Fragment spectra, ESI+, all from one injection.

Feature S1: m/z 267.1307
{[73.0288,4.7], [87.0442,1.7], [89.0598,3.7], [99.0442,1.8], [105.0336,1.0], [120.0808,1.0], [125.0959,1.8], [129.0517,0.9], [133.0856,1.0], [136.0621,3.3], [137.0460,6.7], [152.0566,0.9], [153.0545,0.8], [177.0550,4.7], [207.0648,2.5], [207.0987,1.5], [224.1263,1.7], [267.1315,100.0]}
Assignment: Likely formula C11H20N2O4 ([M+Na]+, ion C11H20N2NaO4+). This ion alone may not settle the call. Confidence 0.74. Observed at 30 s.
Fragment ions: 267.1315 = precursor | 224.1263 = C10H19NNaO3+ loss of HNCO | 207.0987 = C10H16NaO3+ loss of CH4N2O | 153.0545 = C8H9O3+ loss of C3H11N2NaO | 133.0856 = C6H13O3+ loss of C5H7N2NaO | 129.0517 = C4H10NaO3+ loss of C7H10N2O | 125.0959 = C8H13O+ loss of C3H7N2NaO3 | 120.0808 = C8H10N+ loss of C3H10NNaO4 | 105.0336 = C7H5O+ loss of C4H15N2NaO3 | 99.0442 = C5H7O2+ loss of C6H13N2NaO2 | 89.0598 = C4H9O2+ loss of C7H11N2NaO2 | 87.0442 = C4H7O2+ loss of C7H13N2NaO2 | 73.0288 = C3H5O2+ loss of C8H15N2NaO2

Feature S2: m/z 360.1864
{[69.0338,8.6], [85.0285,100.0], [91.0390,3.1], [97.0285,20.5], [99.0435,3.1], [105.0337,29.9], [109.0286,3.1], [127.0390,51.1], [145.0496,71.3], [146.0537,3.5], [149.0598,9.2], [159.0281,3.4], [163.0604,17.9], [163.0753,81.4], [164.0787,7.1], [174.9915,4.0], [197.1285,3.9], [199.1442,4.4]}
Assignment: Likely formula C13H26O10 ([M+NH4]+, ion C13H30NO10+). This scan alone may not settle the call. Confidence 0.79. Observed at 23 s.
Fragment ions: 163.0753 = C10H11O2+ loss of C3H19NO8 | 163.0604 = C6H11O5+ loss of C7H19NO5 | 149.0598 = C9H9O2+ | 145.0496 = C6H9O4+ | 127.0390 = C6H7O3+ | 105.0337 = C7H5O+ | 97.0285 = C5H5O2+ | 85.0285 = C4H5O2+ | 69.0338 = C4H5O+

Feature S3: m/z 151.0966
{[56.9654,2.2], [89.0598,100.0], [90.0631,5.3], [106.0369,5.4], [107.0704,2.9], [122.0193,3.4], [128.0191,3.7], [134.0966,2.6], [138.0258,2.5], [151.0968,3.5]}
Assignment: Likely formula C6H14O4 ([M+H]+, ion C6H15O4+). This scan alone may not settle the call. Confidence 0.87. Observed at 25 s.
Chance of each structure for C6H14O4 [M+H]+: Triethylene glycol, OCCOCCOCCO (0.42) | none of these (0.58)
Fragment ions: 151.0968 = precursor | 89.0598 = C4H9O2+ loss of C2H6O2

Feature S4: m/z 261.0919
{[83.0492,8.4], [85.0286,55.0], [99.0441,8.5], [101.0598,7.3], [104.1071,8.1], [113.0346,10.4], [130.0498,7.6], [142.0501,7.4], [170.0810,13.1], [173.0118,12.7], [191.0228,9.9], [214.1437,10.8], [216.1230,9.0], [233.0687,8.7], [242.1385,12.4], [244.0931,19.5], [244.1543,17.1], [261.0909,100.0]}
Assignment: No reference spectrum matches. Formula: undetermined. Small ions: 142.0501 C6H8NO3+, 130.0498 C5H8NO3+, 113.0346 C4H5N2O2+, 104.1071 C5H14NO+, 85.0286 C4H5O2+. Observed at 30 s.

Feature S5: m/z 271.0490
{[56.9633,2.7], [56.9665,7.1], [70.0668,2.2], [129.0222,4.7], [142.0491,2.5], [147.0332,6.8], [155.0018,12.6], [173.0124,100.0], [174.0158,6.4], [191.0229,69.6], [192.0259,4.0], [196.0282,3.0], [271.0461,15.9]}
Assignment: Reads as metal adduct ion. Confidence 0.67. Observed at 30 s.

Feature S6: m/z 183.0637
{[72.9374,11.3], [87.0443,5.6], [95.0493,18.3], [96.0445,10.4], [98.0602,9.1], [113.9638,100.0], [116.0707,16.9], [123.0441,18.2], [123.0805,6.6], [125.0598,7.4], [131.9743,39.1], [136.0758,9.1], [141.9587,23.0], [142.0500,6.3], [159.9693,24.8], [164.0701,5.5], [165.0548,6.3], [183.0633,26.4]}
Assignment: Best ion formula, uncertain: C7H12NaO4+. This ion alone may not settle the call. Some main peaks are unassigned, so the spectrum may be mixed. Observed at 27 s.

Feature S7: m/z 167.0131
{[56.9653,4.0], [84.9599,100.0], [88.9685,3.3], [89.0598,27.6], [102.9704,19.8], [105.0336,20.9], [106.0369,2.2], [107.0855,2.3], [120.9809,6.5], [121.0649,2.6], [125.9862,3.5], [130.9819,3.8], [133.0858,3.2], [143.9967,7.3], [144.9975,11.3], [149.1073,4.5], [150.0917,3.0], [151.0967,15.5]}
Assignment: Reads as inorganic or metal-containing ion. Confidence 0.80. Observed at 28 s.

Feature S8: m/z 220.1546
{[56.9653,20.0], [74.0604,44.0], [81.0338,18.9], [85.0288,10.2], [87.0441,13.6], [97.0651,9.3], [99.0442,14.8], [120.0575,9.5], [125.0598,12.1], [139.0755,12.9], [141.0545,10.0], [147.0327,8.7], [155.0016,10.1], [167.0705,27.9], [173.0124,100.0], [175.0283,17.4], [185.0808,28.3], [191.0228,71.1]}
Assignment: Composition C10H22NO4+; not identified further. This scan alone may not settle the call. Some main peaks are unassigned, so the spectrum may be mixed. Observed at 30 s.

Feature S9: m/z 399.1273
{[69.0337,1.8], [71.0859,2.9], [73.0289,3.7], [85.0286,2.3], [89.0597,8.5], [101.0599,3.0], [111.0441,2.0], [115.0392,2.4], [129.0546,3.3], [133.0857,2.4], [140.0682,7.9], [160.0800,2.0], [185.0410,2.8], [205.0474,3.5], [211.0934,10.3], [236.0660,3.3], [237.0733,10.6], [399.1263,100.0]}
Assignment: Likely formula C16H24O10 ([M+Na]+, ion C16H24NaO10+). Confidence 0.75. Observed at 26 s.
Fragment ions: 399.1263 = precursor | 237.0733 = C10H14NaO5+ loss of C6H10O5 | 236.0660 = C10H13NaO5+• | 211.0934 = C9H16NaO4+ loss of C7H8O6 | 205.0474 = C9H10NaO4+ loss of C7H14O6 | 185.0410 = C6H10NaO5+ | 133.0857 = C6H13O3+ | 129.0546 = C6H9O3+ | 115.0392 = C5H7O3+ | 111.0441 = C6H7O2+ | 101.0599 = C5H9O2+ | 89.0597 = C4H9O2+ | 85.0286 = C4H5O2+ | 73.0289 = C3H5O2+ | 71.0859 = C5H11+ | 69.0337 = C4H5O+

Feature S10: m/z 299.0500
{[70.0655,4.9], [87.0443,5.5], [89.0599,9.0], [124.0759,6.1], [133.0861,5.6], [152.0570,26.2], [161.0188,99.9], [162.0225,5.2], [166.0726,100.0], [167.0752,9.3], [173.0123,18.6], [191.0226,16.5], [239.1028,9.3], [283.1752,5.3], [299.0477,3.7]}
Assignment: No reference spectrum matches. Formula: undetermined. Small ions: 89.0599 C4H9O2+, 87.0443 C4H7O2+. Observed at 31 s.

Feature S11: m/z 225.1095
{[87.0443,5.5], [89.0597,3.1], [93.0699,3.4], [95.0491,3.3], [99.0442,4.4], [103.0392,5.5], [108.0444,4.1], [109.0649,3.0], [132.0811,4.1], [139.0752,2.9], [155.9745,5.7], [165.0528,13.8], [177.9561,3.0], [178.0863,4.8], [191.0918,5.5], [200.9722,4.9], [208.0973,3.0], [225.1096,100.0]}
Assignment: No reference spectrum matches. Formula: undetermined. Small ions: 132.0811 C9H10N+, 103.0392 C4H7O3+, 89.0597 C4H9O2+, 87.0443 C4H7O2+. Possible markers: 89.0597 (polyethylene glycol unit). Observed at 32 s.

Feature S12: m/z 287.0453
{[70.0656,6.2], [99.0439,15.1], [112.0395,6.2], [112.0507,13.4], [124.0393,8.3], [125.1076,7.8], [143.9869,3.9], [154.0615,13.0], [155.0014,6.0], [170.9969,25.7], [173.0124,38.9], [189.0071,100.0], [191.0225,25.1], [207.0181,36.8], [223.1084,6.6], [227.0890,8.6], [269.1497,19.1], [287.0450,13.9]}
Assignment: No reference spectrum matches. Tentative formulas, best first: C9H11N4O5S+ (78% of fragment height). Small ions: 112.0395 C5H6NO2+, 70.0656 C4H8N+. Observed at 30 s.

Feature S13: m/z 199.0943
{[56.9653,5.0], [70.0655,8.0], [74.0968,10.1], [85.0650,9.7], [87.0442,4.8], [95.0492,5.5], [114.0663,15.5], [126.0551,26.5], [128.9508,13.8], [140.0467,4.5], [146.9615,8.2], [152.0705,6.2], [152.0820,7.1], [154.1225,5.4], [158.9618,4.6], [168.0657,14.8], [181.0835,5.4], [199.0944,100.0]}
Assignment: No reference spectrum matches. Formula: undetermined. Precursor loses H2O to 181.0835. Small ions: 87.0442 C4H7O2+, 70.0655 C4H8N+. Possible markers: 70.0655 (proline immonium). Observed at 28 s.

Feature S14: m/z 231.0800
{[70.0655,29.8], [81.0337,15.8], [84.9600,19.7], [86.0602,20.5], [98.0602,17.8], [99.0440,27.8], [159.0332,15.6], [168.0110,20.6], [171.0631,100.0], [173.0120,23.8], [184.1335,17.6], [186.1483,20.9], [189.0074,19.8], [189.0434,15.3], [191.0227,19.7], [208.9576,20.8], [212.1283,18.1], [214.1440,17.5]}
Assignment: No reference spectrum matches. Formula: undetermined. Small ions: 86.0602 C4H8NO+, 70.0655 C4H8N+. Possible markers: 70.0655 (proline immonium). Observed at 27 s.

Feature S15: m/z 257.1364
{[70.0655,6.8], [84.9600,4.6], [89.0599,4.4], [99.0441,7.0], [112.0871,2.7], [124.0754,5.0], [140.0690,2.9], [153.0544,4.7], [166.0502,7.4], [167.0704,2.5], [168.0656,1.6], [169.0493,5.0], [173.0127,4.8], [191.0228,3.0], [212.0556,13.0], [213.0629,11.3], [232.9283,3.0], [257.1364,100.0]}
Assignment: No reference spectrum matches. Formula: undetermined. Small ions: 89.0599 C4H9O2+, 70.0655 C4H8N+. Possible markers: 89.0599 (polyethylene glycol unit), 70.0655 (proline immonium). Observed at 32 s.

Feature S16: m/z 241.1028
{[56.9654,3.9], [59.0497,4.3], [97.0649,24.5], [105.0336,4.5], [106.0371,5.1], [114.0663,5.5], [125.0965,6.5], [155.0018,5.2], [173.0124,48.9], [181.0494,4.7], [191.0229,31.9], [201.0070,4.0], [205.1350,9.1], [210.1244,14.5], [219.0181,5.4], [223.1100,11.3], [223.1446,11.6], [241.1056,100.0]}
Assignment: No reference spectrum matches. Formula: undetermined. Small ions: 59.0497 C3H7O+. Observed at 29 s.

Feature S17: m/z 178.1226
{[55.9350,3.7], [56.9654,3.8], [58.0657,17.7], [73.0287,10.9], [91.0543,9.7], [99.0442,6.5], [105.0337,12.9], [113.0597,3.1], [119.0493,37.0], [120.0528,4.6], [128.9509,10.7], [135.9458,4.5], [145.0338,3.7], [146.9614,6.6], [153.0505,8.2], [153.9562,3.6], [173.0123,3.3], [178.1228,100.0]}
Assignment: Likely formula C11H16NO ([M]+, ion C11H16NO+). Confidence 0.81. Observed at 32 s.
Chance of each structure for C11H16NO [M]+: trimethyl(phenacyl)azanium, C[N+](C)(C)CC(=O)c1ccccc1 (0.50) | none of these (0.50)
Fragment ions: 178.1228 = precursor | 119.0493 = C8H7O+ loss of C3H9N | 105.0337 = C7H5O+ loss of C4H11N | 91.0543 = C7H7+ loss of C4H9NO | 58.0657 = C3H8N+ loss of C8H8O

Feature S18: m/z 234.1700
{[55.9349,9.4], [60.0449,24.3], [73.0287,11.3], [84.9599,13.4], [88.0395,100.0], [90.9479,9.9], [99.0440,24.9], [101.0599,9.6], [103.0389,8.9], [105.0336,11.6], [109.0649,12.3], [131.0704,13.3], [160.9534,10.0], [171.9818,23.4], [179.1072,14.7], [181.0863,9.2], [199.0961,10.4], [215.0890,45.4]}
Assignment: Likely formula C11H23NO4 ([M+H]+, ion C11H24NO4+). This scan alone may not settle the call. Confidence 0.80. Observed at 31 s.
Fragment ions: 131.0704 = C6H11O3+ loss of C5H13NO | 109.0649 = C7H9O+ loss of C4H15NO3 | 105.0336 = C7H5O+ loss of C4H19NO3 | 103.0389 = C4H7O3+ loss of C7H17NO | 101.0599 = C5H9O2+ loss of C6H15NO2 | 99.0440 = C5H7O2+ loss of C6H17NO2 | 88.0395 = C3H6NO2+ loss of C8H18O2 | 73.0287 = C3H5O2+ loss of C8H19NO2 | 60.0449 = C2H6NO+ loss of C9H18O3

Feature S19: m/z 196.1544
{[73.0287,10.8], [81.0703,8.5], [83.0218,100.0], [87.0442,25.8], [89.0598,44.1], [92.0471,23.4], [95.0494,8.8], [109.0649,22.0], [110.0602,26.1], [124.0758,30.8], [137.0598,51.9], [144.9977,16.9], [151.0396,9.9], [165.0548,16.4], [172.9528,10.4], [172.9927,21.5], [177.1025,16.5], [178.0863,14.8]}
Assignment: Composition C8H22NO4+; not identified further. This scan alone may not settle the call. Observed at 25 s.

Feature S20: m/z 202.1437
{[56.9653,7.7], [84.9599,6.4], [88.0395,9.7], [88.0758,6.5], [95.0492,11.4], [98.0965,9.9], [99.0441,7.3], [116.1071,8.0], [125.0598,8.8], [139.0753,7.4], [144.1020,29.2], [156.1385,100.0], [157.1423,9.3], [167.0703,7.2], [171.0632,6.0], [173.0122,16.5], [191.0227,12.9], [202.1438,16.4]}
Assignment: Likely formula C10H19NO3 ([M+H]+, ion C10H20NO3+). Likely class: Carboxylic acids and derivatives. Confidence 0.82. Observed at 32 s.
Fragment ions: 202.1438 = precursor | 156.1385 = C9H18NO+ loss of CH2O2 | 144.1020 = C7H14NO2+ loss of C3H6O | 139.0753 = C8H11O2+ loss of C2H9NO | 125.0598 = C7H9O2+ loss of C3H11NO | 116.1071 = C6H14NO+ loss of C4H6O2 | 99.0441 = C5H7O2+ loss of C5H13NO | 98.0965 = C6H12N+ loss of C4H8O3 | 95.0492 = C6H7O+ loss of C4H13NO2 | 88.0758 = C4H10NO+ loss of C6H10O2 | 88.0395 = C3H6NO2+ loss of C7H14O

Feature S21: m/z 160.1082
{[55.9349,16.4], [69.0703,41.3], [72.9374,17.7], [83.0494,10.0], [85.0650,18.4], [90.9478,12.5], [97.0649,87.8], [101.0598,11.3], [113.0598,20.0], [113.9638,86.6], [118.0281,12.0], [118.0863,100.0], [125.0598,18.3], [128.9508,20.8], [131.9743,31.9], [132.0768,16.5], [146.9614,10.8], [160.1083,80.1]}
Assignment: Likely formula C6H13N3O2 ([M+H]+, ion C6H14N3O2+). Observed at 26 s.

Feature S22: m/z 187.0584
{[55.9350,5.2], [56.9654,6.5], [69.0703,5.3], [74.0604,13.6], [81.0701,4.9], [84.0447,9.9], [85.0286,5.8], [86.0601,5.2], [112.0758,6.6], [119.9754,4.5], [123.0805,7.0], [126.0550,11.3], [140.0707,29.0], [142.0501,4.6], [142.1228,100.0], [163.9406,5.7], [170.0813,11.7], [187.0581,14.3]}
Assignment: Best ion formula, uncertain: C6H12NaO5+. This spectrum alone may not be enough to confirm it. Some main peaks are unassigned, so the spectrum may be mixed. Observed at 26 s.

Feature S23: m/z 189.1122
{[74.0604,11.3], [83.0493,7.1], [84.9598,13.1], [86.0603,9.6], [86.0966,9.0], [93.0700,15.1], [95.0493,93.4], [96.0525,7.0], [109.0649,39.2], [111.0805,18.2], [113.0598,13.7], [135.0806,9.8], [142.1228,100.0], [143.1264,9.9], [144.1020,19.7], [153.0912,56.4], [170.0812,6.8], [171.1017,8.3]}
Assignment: Likely formula C9H16O4 ([M+H]+, ion C9H17O4+). Confidence 0.80. Observed at 27 s.
Fragment ions: 171.1017 = C9H15O3+ loss of H2O | 153.0912 = C9H13O2+ loss of 2 H2O | 135.0806 = C9H11O+ loss of 3 H2O | 113.0598 = C6H9O2+ loss of C3H8O2 | 111.0805 = C7H11O+ loss of C2H6O3 | 109.0649 = C7H9O+ loss of C2H8O3 | 95.0493 = C6H7O+ loss of C3H10O3 | 93.0700 = C7H9+ loss of C2H8O4 | 83.0493 = C5H7O+ loss of C4H10O3

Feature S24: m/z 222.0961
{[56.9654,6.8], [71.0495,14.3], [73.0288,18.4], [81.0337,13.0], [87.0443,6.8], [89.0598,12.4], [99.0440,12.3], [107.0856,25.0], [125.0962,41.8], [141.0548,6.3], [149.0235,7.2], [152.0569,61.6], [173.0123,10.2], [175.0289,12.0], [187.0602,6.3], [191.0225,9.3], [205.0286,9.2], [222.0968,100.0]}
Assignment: Best ion formula, uncertain: C8H16NO6+. This scan alone may not settle the call. Observed at 29 s.

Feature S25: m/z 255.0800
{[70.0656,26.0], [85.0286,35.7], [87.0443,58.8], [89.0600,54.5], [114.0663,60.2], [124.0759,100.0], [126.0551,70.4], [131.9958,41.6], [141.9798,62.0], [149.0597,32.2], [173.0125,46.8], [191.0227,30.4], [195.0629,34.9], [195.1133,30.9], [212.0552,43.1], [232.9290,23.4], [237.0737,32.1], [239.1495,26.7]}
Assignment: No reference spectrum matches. Formula: undetermined. Small ions: 89.0600 C4H9O2+, 87.0443 C4H7O2+, 85.0286 C4H5O2+, 70.0656 C4H8N+. Possible markers: 89.0600 (polyethylene glycol unit), 70.0656 (proline immonium). Observed at 28 s.

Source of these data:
Species: Homo sapiens
Instrument: Q Exactive
Study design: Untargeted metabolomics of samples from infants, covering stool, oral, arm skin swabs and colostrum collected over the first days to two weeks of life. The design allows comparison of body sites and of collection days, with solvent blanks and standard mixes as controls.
Sample: extract: ethanol-water (9:1); method: C18 reverse phase, positive ESI, Q Exactive; material: oral cavity swab; time: day 7
Repository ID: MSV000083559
